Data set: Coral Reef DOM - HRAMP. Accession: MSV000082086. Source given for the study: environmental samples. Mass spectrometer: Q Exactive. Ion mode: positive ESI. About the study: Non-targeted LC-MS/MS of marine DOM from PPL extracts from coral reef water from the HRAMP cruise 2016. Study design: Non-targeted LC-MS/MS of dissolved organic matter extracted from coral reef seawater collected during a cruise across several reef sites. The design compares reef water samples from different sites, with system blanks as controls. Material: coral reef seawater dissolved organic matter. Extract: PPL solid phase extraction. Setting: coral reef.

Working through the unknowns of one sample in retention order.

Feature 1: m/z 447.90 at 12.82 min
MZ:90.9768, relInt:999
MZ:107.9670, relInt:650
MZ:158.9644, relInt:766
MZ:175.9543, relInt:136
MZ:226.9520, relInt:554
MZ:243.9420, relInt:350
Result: Reads as inorganic or metal-containing ion.

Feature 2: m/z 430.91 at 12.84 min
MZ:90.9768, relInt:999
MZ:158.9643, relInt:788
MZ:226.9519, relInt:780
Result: Reads as inorganic or metal-containing ion.

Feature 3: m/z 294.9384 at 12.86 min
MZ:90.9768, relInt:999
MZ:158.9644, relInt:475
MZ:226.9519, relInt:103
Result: Reads as inorganic or metal-containing ion.

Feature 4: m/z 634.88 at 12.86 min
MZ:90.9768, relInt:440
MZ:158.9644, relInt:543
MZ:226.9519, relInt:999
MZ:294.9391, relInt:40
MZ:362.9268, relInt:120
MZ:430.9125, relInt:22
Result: Reads as inorganic or metal-containing ion.

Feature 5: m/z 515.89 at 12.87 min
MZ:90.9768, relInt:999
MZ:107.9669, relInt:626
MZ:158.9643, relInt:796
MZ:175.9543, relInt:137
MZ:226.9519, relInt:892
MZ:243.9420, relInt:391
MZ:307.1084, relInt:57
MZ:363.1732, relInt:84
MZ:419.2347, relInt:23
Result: Reads as inorganic or metal-containing ion.

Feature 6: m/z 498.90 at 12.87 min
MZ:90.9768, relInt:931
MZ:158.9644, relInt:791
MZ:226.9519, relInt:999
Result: Reads as salt cluster ion (C7H3O10F6Na6+).

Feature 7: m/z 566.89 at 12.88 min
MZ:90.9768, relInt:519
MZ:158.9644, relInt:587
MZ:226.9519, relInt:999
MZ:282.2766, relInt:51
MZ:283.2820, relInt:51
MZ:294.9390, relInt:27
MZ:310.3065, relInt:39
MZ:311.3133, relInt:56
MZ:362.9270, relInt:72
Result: Reads as salt cluster ion (C8O8F12Na5+).

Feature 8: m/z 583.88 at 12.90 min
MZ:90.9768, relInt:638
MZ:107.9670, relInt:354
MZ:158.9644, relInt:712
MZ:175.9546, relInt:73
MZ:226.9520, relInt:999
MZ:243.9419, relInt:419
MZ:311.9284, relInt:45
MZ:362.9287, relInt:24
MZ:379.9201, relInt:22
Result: Reads as inorganic or metal-containing ion.

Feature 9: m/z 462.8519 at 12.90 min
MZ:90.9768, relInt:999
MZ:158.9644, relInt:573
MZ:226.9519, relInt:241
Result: Reads as salt cluster ion (C4H8O10Cl2Na6K+).

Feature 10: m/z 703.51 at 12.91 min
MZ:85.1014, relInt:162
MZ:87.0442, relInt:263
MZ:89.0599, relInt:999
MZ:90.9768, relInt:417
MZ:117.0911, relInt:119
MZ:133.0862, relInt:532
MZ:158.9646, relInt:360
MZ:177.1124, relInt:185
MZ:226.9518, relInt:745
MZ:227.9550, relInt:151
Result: Fragments with one fitting formula: 133.0862 C6H13O3+, 117.0911 C6H13O2+, 89.0599 C4H9O2+, 87.0442 C4H7O2+, 85.1014 C6H13+.

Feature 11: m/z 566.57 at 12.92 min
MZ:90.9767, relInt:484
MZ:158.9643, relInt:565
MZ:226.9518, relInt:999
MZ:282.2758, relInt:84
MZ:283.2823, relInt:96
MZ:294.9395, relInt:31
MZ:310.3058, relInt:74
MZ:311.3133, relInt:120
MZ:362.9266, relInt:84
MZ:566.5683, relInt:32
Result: Composition C36H73N2O2+; not identified further. What was isolated is the M+1 isotope of that ion.

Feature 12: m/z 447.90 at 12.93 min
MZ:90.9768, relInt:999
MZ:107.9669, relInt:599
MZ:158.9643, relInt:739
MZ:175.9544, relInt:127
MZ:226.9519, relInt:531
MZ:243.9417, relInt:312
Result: Reads as inorganic or metal-containing ion.

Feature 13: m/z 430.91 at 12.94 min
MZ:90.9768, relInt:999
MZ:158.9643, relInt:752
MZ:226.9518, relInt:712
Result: Reads as inorganic or metal-containing ion.

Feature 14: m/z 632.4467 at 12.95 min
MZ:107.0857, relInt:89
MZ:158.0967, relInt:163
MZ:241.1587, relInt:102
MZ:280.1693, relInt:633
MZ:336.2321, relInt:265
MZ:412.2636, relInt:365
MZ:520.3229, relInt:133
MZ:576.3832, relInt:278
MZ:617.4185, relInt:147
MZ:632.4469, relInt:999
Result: Fragments with one fitting formula: 158.0967 C11H12N+, 107.0857 C8H11+.

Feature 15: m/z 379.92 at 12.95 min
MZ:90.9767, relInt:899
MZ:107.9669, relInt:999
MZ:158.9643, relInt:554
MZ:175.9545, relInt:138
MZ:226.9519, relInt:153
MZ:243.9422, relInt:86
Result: Reads as inorganic or metal-containing ion.

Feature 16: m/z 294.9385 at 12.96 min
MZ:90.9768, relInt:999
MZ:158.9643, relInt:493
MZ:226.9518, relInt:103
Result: Reads as inorganic or metal-containing ion.

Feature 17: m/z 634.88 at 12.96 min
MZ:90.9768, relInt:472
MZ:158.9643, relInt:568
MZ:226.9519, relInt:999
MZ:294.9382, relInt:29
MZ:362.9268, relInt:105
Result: Reads as inorganic or metal-containing ion.

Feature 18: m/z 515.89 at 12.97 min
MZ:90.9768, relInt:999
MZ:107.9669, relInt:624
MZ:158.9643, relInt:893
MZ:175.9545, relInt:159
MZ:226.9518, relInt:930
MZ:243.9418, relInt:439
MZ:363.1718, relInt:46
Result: Reads as inorganic or metal-containing ion.

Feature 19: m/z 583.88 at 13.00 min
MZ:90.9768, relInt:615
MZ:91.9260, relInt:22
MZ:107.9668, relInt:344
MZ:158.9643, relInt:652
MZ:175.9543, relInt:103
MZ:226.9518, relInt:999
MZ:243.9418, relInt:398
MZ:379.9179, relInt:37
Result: Reads as inorganic or metal-containing ion.

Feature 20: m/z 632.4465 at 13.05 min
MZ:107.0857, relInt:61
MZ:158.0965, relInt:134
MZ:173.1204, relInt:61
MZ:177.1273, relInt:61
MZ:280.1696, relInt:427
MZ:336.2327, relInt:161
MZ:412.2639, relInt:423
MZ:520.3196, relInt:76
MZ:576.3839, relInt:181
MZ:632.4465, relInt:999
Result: Fragments with one fitting formula: 158.0965 C11H12N+, 107.0857 C8H11+.

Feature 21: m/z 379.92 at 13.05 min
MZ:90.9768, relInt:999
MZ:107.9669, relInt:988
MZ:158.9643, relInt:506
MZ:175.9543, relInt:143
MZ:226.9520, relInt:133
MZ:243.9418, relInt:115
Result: Reads as inorganic or metal-containing ion.

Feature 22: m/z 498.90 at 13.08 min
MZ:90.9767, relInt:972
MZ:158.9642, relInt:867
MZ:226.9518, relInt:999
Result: Reads as salt cluster ion (C7H3O10F6Na6+).

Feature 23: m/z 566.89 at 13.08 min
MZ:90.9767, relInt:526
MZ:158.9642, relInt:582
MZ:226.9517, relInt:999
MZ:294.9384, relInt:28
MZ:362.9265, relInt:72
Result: Reads as inorganic or metal-containing ion.

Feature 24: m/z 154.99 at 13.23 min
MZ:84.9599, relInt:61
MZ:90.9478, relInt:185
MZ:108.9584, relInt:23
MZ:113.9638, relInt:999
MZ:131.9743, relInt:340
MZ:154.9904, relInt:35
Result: Reads as inorganic or metal-containing ion.

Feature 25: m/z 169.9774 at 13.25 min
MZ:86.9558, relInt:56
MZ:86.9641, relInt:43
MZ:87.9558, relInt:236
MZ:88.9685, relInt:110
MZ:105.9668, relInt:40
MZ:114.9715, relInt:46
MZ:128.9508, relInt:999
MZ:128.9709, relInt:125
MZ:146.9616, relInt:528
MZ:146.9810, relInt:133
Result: Reads as inorganic or metal-containing ion.

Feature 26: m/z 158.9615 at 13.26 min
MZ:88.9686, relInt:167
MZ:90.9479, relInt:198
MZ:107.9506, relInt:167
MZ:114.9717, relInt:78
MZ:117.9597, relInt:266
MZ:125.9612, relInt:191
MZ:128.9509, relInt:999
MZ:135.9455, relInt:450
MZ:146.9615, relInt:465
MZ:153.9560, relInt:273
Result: Reads as inorganic or metal-containing ion.

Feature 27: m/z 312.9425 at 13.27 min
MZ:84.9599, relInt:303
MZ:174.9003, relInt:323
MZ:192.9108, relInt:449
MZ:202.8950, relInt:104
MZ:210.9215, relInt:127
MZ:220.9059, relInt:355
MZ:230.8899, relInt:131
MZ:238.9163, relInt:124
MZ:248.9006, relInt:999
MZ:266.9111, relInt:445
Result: Reads as inorganic or metal-containing ion.

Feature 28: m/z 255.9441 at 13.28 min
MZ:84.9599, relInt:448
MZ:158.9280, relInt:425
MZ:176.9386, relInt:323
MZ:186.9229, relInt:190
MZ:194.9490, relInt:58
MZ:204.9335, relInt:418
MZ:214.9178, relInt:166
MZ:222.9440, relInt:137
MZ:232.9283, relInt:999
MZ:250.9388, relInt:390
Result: Reads as inorganic or metal-containing ion.

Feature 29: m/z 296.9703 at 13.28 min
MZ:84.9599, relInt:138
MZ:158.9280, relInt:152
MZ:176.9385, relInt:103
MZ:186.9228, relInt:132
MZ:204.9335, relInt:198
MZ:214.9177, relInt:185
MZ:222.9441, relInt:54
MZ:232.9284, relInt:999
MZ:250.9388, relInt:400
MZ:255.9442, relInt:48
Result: Reads as inorganic or metal-containing ion.

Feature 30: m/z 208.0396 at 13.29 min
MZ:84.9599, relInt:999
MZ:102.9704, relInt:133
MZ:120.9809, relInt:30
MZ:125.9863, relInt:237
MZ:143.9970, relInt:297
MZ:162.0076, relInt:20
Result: Reads as calcium adduct ion (CaC7H10N3O2+).

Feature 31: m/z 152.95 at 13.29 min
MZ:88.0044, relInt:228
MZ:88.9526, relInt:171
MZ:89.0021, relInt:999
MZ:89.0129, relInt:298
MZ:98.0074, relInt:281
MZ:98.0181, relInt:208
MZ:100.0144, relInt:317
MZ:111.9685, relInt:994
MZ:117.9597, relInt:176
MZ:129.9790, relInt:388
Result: Not annotated.

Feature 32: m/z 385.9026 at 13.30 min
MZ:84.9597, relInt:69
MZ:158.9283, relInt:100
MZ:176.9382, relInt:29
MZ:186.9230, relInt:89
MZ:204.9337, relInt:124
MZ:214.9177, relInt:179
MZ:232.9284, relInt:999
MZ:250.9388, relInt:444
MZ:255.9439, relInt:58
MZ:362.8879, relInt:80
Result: Reads as inorganic or metal-containing ion.

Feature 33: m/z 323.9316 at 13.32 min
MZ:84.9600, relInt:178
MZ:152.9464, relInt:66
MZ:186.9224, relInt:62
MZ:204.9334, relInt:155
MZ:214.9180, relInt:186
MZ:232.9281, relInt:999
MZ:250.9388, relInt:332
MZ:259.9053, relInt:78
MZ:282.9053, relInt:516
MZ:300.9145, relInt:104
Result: Reads as inorganic or metal-containing ion.

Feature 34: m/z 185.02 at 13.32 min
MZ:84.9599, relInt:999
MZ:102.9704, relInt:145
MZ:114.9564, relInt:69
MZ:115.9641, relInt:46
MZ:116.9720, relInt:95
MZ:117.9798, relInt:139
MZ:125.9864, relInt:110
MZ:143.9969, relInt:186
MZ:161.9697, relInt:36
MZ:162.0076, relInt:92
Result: Reads as inorganic or metal-containing ion.
